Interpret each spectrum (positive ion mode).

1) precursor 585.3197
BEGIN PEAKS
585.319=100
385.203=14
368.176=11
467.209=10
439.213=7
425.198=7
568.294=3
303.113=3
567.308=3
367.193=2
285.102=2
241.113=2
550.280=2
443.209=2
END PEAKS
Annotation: Mass differences fit NH3 to 568.294. Formula candidates: C36H42N4NaO2+ 0.40. RT 57 s.

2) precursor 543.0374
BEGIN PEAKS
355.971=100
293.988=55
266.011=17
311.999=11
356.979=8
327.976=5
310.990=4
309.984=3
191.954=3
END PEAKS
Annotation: Likely inorganic or metal-containing ion. Estimated probability 0.80. RT 577 s.

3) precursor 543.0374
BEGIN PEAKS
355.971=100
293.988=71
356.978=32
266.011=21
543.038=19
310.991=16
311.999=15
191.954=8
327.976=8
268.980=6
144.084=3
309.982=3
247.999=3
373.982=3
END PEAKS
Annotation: Likely inorganic or metal-containing ion. Estimated probability 0.80. RT 614 s.

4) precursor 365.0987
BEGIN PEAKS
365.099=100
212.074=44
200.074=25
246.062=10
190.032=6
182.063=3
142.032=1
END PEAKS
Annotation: Best ion formula, uncertain: C17H21N2O3S2+. Estimated probability 0.80. RT 648 s.
Annotated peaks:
- 182.063 C9H12NOS+
- 190.032 C10H8NOS+
- 200.074 C9H14NO2S+
- 212.074 C10H14NO2S+
- 246.062 C10H16NO2S2+
- 365.099 C17H21N2O3S2+ precursor

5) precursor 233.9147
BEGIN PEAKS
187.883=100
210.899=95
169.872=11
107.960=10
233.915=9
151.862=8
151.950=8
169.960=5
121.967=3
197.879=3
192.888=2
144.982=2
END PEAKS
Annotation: Likely inorganic or metal-containing ion. Estimated probability 0.80. RT 900 s.

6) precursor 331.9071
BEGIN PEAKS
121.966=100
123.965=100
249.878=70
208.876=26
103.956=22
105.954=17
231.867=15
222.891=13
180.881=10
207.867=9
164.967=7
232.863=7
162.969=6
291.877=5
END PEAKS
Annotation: Likely inorganic or metal-containing ion. Estimated probability 0.80. RT 911 s.

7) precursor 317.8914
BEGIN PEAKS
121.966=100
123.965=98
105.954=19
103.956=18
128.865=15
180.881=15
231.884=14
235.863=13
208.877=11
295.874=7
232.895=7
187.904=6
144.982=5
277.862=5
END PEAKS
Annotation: Likely inorganic or metal-containing ion. Estimated probability 0.80. RT 912 s.

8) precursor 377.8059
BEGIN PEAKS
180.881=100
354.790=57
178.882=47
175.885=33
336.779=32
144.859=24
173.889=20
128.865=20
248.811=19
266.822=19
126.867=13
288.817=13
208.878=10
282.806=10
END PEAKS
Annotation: Likely inorganic or metal-containing ion. Estimated probability 0.80. RT 913 s.

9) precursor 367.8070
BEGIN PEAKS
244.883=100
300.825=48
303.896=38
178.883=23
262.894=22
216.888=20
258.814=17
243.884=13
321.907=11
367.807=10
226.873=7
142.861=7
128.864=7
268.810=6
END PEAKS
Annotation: Likely inorganic or metal-containing ion. Estimated probability 0.65. RT 913 s.

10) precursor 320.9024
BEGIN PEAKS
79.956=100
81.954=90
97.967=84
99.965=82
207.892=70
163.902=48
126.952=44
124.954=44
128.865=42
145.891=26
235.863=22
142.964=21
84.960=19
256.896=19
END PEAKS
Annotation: Likely inorganic or metal-containing ion. Estimated probability 0.80. RT 915 s.

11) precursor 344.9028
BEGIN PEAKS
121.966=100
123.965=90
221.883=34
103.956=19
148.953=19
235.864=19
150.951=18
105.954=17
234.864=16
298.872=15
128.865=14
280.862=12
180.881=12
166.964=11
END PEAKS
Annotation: Likely inorganic or metal-containing ion. Estimated probability 0.80. RT 915 s.

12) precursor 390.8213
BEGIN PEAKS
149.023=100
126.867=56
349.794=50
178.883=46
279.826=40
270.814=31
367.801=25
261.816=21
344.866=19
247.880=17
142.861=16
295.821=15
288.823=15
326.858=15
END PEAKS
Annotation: Likely inorganic or metal-containing ion. Estimated probability 0.65. RT 915 s.

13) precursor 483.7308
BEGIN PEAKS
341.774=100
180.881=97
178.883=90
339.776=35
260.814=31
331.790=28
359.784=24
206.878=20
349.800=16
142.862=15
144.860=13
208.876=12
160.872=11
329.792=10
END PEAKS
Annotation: Likely inorganic or metal-containing ion. Estimated probability 0.80. RT 917 s.

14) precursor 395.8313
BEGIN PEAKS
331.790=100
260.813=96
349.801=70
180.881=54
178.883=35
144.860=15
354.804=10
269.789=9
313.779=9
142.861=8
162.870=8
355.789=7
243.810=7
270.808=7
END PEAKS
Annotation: Likely inorganic or metal-containing ion. Estimated probability 0.80. RT 918 s.

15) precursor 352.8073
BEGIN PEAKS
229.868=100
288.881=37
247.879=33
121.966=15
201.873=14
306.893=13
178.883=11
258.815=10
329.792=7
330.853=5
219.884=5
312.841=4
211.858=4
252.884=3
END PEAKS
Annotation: Likely inorganic or metal-containing ion. Estimated probability 0.65. RT 918 s.

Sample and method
Instrument: Q Exactive
Study design: A standard mixture of siderophores was infused with a mixture of metals (Zn, Fe, Cu, Co, Ni, Mn) to study metal binding. Runs compare metal addition at 50 and 100 concentration versus no added metal, at acidic and basic pH.
Run details: run type: standard; material: siderophore standard mixture; treatment: mixed metals added (Zn, Fe, Cu, Co, Ni, Mn); setting: pH 8; dose: 100
Data set: Siderophore Standard Mixture with mixed metal additions (Cu,Zn,Fe,Ni,Co,Mn)
